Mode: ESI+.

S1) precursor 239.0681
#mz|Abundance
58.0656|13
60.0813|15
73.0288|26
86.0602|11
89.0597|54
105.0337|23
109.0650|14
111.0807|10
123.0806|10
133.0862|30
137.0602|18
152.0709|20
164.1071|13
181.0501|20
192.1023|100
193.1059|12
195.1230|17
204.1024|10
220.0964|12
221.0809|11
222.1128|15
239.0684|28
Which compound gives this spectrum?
The ion is C10H16KO4+. Another ion of the same compound would help confirm this. Observed at 1.7 min.

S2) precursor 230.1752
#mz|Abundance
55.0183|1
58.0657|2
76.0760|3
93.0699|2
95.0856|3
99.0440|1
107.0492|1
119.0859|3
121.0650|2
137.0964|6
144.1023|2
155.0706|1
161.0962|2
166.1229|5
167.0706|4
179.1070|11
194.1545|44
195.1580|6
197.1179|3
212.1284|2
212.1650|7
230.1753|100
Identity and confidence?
Tentative composition C12H24NO3+. This scan alone may not settle the call. Confidence 0.81. Observed at 1.9 min.
Annotated peaks: 58.0657 C3H8N+ (loss of C9H16O3); 76.0760 C3H10NO+ (loss of C9H14O2); 93.0699 C7H9+ (loss of C5H15NO3); 95.0856 C7H11+ (loss of C5H13NO3); 119.0859 C9H11+ (loss of C3H13NO3); 137.0964 C9H13O+ (loss of C3H11NO2); 144.1023 C7H14NO2+ (loss of C5H10O); 166.1229 C10H16NO+ (loss of C2H8O2); 194.1545 C12H20NO+ (loss of 2 H2O); 212.1650 C12H22NO2+ (loss of H2O); 230.1753 precursor

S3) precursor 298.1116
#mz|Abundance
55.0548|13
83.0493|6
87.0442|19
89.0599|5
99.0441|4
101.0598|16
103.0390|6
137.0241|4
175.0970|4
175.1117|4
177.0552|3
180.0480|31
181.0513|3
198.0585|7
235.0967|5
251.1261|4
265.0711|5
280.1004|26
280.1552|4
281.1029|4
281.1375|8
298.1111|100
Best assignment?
Tentative composition C14H20NO4S+. Confidence 0.76. Observed at 1.9 min.
Annotated peaks: 55.0548 C4H7+; 83.0493 C5H7O+; 87.0442 C4H7O2+; 99.0441 C5H7O2+ (loss of C9H13NO2S); 101.0598 C5H9O2+ (loss of C9H11NO2S); 103.0390 C4H7O3+ (loss of C10H13NOS); 137.0241 C7H5O3+ (loss of C7H15NOS); 175.0970 C8H15O4+ (loss of C6H5NS); 175.1117 C12H15O+ (loss of C2H5NO3S); 177.0552 C10H9O3+ (loss of C4H11NOS); 180.0480 C9H10NOS+ (loss of C5H10O3); 198.0585 C9H12NO2S+ (loss of C5H8O2); 235.0967 C13H15O4+ (loss of CH5NS); 280.1004 C14H18NO3S+ (loss of H2O); 298.1111 precursor

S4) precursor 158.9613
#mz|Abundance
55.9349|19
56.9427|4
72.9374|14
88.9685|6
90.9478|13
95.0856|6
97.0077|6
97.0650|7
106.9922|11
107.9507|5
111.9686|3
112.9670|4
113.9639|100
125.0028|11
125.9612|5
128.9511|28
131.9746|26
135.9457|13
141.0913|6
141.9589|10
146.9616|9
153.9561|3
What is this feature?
Reads as inorganic or metal-containing ion. Confidence 0.80. Observed at 1.7 min.

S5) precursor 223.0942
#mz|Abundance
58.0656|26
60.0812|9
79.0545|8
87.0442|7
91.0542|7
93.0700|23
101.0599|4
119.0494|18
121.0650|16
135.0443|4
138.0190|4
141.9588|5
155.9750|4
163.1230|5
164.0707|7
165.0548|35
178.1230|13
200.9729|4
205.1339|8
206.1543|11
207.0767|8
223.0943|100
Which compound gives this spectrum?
C10H16NaO4+; most likely C10H16O4 as [M+Na]+. No structure assigned. Observed at 1.9 min.

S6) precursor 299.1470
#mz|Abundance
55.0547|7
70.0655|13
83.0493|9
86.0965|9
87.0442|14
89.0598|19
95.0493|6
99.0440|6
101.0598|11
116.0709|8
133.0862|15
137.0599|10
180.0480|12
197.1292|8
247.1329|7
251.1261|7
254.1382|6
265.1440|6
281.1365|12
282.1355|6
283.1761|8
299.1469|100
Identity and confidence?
Losses from the precursor: H2O to 281.1365. Small ions: 133.0862 C6H13O3+, 116.0709 C5H10NO2+, 101.0598 C5H9O2+, 99.0440 C5H7O2+, 95.0493 C6H7O+, 89.0598 C4H9O2+, 87.0442 C4H7O2+, 86.0965 C5H12N+, 83.0493 C5H7O+, 70.0655 C4H8N+, 55.0547 C4H7+. Often a marker: 133.0862 (polyethylene glycol unit), 89.0598 (polyethylene glycol unit), 86.0965 (leucine or isoleucine immonium); isomers are possible. Observed at 1.8 min.

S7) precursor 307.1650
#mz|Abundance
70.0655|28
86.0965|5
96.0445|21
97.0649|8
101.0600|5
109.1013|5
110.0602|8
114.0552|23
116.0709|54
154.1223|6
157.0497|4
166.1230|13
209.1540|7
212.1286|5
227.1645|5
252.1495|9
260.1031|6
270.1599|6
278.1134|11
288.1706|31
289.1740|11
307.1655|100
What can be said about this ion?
Tentative composition C16H23N2O4+. Confidence 0.59. Observed at 1.9 min.
Annotated peaks: 70.0655 C4H8N+; 86.0965 C5H12N+; 96.0445 C5H6NO+; 97.0649 C6H9O+; 101.0600 C5H9O2+; 109.1013 C8H13+ (loss of C8H10N2O4); 110.0602 C6H8NO+ (loss of C10H15NO3); 114.0552 C5H8NO2+ (loss of C11H15NO2); 116.0709 C5H10NO2+ (loss of C11H13NO2); 154.1223 C9H16NO+ (loss of C7H7NO3); 157.0497 C7H9O4+ (loss of C9H14N2); 166.1230 C10H16NO+ (loss of C6H7NO3); 209.1540 C13H21O2+ (loss of C3H2N2O2); 212.1286 C11H18NO3+ (loss of C5H5NO); 307.1655 precursor

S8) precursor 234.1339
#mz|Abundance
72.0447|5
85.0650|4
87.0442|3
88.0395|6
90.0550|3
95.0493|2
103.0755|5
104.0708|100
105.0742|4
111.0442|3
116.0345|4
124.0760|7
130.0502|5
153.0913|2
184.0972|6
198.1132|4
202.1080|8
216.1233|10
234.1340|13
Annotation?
[M+H]+ of C10H19NO5; best candidate, uncertain: Methyl pantothenate, COC(=O)CCNC(=O)C(O)C(C)(C)CO. Confidence 0.65. Observed at 1.9 min.
Ranked candidates for C10H19NO5 [M+H]+: Methyl pantothenate, COC(=O)CCNC(=O)C(O)C(C)(C)CO, p=0.65; not listed, p=0.35
Annotated peaks: 72.0447 C3H6NO+ (loss of C7H14O4); 88.0395 C3H6NO2+ (loss of C7H14O3); 103.0755 C5H11O2+ (loss of C5H9NO3); 104.0708 C4H10NO2+ (loss of C6H10O3); 124.0760 C7H10NO+ (loss of C3H10O4); 130.0502 C5H8NO3+ (loss of C5H12O2); 184.0972 C9H14NO3+ (loss of CH6O2); 198.1132 C10H16NO3+ (loss of 2 H2O); 202.1080 C9H16NO4+ (loss of CH4O); 216.1233 C10H18NO4+ (loss of H2O); 234.1340 precursor

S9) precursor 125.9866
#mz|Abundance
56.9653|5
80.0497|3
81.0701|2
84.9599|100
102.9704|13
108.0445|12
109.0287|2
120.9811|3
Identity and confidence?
Likely calcium adduct ion: CaC3H4NO2+. Confidence 0.65. Observed at 1.9 min.

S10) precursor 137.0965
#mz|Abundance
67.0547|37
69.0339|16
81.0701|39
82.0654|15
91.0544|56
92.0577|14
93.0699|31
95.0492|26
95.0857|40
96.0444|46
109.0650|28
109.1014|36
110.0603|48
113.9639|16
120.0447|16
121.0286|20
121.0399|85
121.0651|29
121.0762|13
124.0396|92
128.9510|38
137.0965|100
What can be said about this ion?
Tentative composition C9H13O+. Observed at 1.7 min.

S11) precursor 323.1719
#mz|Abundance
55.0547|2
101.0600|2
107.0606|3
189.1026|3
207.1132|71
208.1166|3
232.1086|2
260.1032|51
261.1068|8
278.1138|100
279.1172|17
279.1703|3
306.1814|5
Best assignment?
Candidate ion formulas, none certain: C15H23N4O4+ (83% of fragment height). Losses from the precursor: C2H7N to 278.1138. Observed at 1.9 min.

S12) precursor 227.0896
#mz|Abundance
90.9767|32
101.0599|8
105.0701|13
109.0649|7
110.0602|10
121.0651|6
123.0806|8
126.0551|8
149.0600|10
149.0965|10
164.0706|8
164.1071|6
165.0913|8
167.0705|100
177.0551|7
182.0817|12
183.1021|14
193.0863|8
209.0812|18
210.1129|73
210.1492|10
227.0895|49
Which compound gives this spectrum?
The ion is C9H16NaO5+. Another ion of the same compound would help confirm this. Observed at 1.8 min.

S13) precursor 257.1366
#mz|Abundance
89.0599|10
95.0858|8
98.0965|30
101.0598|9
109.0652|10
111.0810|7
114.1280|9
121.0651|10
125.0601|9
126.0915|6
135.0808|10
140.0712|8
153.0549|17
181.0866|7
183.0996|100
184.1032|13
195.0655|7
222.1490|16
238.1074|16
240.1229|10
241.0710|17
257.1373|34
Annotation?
C11H22NaO5+; most likely C11H22O5 as [M+Na]+. No structure assigned. This scan alone may not settle the call. Confidence 0.77. Observed at 1.9 min.
Annotated peaks: 89.0599 C4H9O2+ (loss of C7H13NaO3); 95.0858 C7H11+ (loss of C4H11NaO5); 101.0598 C5H9O2+ (loss of C6H13NaO3); 109.0652 C7H9O+ (loss of C4H13NaO4); 111.0810 C7H11O+ (loss of C4H11NaO4); 121.0651 C8H9O+ (loss of C3H13NaO4); 125.0601 C7H9O2+ (loss of C4H13NaO3); 135.0808 C9H11O+ (loss of C2H11NaO4); 183.0996 C8H16NaO3+ (loss of C3H6O2); 257.1373 precursor

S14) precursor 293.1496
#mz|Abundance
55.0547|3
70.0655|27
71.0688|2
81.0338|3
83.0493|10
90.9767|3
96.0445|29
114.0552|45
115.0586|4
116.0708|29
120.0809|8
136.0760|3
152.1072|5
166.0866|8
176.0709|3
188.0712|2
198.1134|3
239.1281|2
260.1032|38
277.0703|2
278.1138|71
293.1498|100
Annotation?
C15H21N2O4+; most likely C15H20N2O4 as [M+H]+. No structure assigned. This scan alone may not settle the call. Confidence 0.89. Observed at 1.9 min.
Annotated peaks: 70.0655 C4H8N+; 83.0493 C5H7O+; 96.0445 C5H6NO+ (loss of C10H15NO3); 114.0552 C5H8NO2+ (loss of C10H13NO2); 116.0708 C5H10NO2+ (loss of C10H11NO2); 120.0809 C8H10N+ (loss of C7H11NO4); 136.0760 C8H10NO+ (loss of C7H11NO3); 152.1072 C9H14NO+ (loss of C6H7NO3); 166.0866 C9H12NO2+ (loss of C6H9NO2); 176.0709 C10H10NO2+ (loss of C5H11NO2); 293.1498 precursor

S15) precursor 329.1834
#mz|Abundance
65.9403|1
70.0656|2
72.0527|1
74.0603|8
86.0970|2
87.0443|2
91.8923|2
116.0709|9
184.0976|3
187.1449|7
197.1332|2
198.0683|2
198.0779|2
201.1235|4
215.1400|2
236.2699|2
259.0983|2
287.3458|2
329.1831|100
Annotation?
Tentative composition C14H25N4O5+. This scan alone may not settle the call. Confidence 0.63. Observed at 1.8 min.
Ranked candidates for C14H24N4O5 [M+H]+: CC(N)C(=O)NC(C)C(=O)NC(C)C(=O)N1CCCC1C(=O)O, p=0.19; Asn-Val-Pro, CC(C)C(NC(=O)C(N)CC(N)=O)C(=O)N1CCCC1C(=O)O, p=0.04; not listed, p=0.77
Annotated peaks: 70.0656 C4H8N+; 74.0603 C3H8NO+; 86.0970 C5H12N+; 87.0443 C4H7O2+; 116.0709 C5H10NO2+; 184.0976 C9H14NO3+ (loss of C5H11N3O2); 187.1449 C9H19N2O2+ (loss of C5H6N2O3); 201.1235 C9H17N2O3+ (loss of C5H8N2O2); 215.1400 C10H19N2O3+ (loss of C4H6N2O2); 329.1831 precursor

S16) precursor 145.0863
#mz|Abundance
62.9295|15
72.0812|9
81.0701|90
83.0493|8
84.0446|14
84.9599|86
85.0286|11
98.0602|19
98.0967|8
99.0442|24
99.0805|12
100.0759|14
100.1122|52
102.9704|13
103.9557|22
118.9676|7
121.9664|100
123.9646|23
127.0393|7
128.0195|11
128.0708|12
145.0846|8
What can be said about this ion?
C7H13O3+; most likely C7H12O3 as [M+H]+. No structure assigned. Much of the strong signal is not assigned to this ion. Observed at 1.8 min.

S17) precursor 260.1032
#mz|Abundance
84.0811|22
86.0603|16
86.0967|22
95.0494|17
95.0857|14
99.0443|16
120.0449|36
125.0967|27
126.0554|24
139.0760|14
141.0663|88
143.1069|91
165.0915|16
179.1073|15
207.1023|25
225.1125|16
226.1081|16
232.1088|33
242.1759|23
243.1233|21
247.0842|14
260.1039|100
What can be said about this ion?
C13H14N3O3+; most likely C13H13N3O3 as [M+H]+. No structure assigned. This scan alone may not settle the call. Confidence 0.76. Observed at 1.9 min.
Annotated peaks: 84.0811 C5H10N+ (loss of C8H4N2O3); 86.0603 C4H8NO+ (loss of C9H6N2O2); 95.0494 C6H7O+ (loss of C7H7N3O2); 95.0857 C7H11+ (loss of C6H3N3O3); 99.0443 C5H7O2+ (loss of C8H7N3O); 120.0449 C7H6NO+ (loss of C6H8N2O2); 126.0554 C6H8NO2+ (loss of C7H6N2O); 139.0760 C8H11O2+ (loss of C5H3N3O); 141.0663 C6H9N2O2+ (loss of C7H5NO); 165.0915 C10H13O2+ (loss of C3HN3O); 232.1088 C12H14N3O2+ (loss of CO); 260.1039 precursor

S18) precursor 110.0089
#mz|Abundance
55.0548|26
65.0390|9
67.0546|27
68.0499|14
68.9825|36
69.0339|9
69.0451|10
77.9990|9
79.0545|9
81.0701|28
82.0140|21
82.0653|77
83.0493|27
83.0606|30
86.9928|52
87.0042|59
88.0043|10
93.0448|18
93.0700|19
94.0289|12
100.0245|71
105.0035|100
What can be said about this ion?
Likely magnesium adduct ion: MgC3H4NO2+. Confidence 0.79. Observed at 1.9 min.

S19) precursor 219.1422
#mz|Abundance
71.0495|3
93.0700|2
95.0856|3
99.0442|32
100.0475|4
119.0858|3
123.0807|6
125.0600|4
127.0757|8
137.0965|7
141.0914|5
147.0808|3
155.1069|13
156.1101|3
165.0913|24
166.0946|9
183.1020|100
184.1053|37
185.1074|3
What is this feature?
C10H20NO4+; most likely C10H16O4 as [M+NH4]+. No structure assigned. The selected precursor is its M+1 isotope peak. Confidence 0.92. Observed at 1.7 min.

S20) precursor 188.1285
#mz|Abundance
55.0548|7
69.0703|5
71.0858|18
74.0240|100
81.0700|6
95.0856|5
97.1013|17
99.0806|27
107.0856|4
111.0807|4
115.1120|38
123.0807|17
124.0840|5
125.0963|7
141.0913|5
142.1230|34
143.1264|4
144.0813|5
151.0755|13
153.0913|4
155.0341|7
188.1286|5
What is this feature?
[M+H]+ of C9H17NO3; best candidate, uncertain: 2-amino-4-oxononanoic acid, CCCCCC(=O)CC(N)C(=O)O. Likely class: Carboxylic acids and derivatives. Confidence 0.70. Observed at 1.9 min.
Ranked candidates for C9H17NO3 [M+H]+: 2-amino-4-oxononanoic acid, CCCCCC(=O)CC(N)C(=O)O, p=0.70; not listed, p=0.30
Annotated peaks: 55.0548 C4H7+ (loss of C5H11NO3); 69.0703 C5H9+ (loss of C4H9NO3); 71.0858 C5H11+ (loss of C4H7NO3); 74.0240 C2H4NO2+ (loss of C7H14O); 81.0700 C6H9+ (loss of C3H9NO3); 95.0856 C7H11+ (loss of C2H7NO3); 97.1013 C7H13+ (loss of C2H5NO3); 99.0806 C6H11O+ (loss of C3H7NO2); 107.0856 C8H11+ (loss of CH7NO3); 111.0807 C7H11O+ (loss of C2H7NO2); 115.1120 C7H15O+ (loss of C2H3NO2); 123.0807 C8H11O+ (loss of CH7NO2); 125.0963 C8H13O+ (loss of CH5NO2); 141.0913 C8H13O2+ (loss of CH5NO); 142.1230 C8H16NO+ (loss of CH2O2); 188.1286 precursor

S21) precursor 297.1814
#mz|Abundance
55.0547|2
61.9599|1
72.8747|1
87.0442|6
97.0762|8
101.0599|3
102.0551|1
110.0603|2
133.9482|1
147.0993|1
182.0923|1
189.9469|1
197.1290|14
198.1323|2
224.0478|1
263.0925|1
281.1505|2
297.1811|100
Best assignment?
Tentative composition C15H25N2O4+. Confidence 0.81. Observed at 1.7 min.
Annotated peaks: 55.0547 C4H7+; 87.0442 C4H7O2+; 97.0762 C5H9N2+; 101.0599 C5H9O2+ (loss of C10H16N2O2); 102.0551 C4H8NO2+ (loss of C11H17NO2); 110.0603 C6H8NO+ (loss of C9H17NO3); 197.1290 C10H17N2O2+ (loss of C5H8O2); 281.1505 C14H21N2O4+ (loss of CH4); 297.1811 precursor

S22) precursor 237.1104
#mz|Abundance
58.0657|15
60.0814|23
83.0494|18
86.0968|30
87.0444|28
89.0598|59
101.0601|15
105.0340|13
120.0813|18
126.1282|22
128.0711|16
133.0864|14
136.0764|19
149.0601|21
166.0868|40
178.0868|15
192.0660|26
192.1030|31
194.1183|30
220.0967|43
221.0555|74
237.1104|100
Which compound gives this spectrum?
Small ions: 166.0868 C9H12NO2+, 133.0864 C6H13O3+, 128.0711 C6H10NO2+, 120.0813 C8H10N+, 101.0601 C5H9O2+, 89.0598 C4H9O2+, 87.0444 C4H7O2+, 86.0968 C5H12N+, 83.0494 C5H7O+, 60.0814 C3H10N+, 58.0657 C3H8N+. Often a marker: 133.0864 (polyethylene glycol unit), 120.0813 (phenylalanine immonium), 89.0598 (polyethylene glycol unit); isomers are possible. Observed at 1.9 min.

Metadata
Organism: Homo sapiens
Instrument: Q Exactive
Study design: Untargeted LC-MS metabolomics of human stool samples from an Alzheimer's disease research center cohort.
Material: stool
Study: U19 Stanford ADRC Samples
MassIVE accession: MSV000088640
